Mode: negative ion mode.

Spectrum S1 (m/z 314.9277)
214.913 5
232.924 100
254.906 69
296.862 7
Reads as inorganic or metal-containing ion. (p = 0.80). It comes off at 4.4 min. CE 30.

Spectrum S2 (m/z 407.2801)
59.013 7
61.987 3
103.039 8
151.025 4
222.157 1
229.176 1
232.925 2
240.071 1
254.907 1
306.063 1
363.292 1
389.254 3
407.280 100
No formula scored well. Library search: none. It comes off at 4.4 min. CE 30.

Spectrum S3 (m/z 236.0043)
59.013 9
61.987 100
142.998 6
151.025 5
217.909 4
Formula candidates: C6H6NO9- (score 0.65, explains 75%); C7H10NO4S2- (score 0.29, explains 85%). Under C6H6NO9-: assigned ions: 142.998 C5H3O5-, 59.013 C2H3O2-. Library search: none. It comes off at 4.4 min. CE 30.

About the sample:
Sample origin: Mus musculus
MS platform: Thermo Q Exactive HF-X Orbitrap
Material: Liver
Genotype: hepatic Pptc7 knockout
Extract: acetonitrile/methanol/water 4/4/2
Treatment: fasting 18 h
Method: HILIC negative mode
Data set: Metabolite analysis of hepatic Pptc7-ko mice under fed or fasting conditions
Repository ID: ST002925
